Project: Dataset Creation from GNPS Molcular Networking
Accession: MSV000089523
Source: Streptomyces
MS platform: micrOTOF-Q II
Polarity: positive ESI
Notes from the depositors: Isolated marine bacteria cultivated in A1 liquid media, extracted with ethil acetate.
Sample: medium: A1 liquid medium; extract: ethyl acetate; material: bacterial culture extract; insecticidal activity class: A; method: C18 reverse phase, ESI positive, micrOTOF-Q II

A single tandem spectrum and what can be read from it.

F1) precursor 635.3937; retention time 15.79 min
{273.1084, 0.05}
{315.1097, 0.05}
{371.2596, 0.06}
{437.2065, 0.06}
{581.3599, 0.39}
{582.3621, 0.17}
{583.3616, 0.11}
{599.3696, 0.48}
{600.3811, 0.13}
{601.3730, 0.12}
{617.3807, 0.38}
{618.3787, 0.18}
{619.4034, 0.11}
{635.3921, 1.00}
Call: Losses from the precursor: H2O to 617.3807, 2 H2O to 599.3696, 3 H2O to 581.3599.
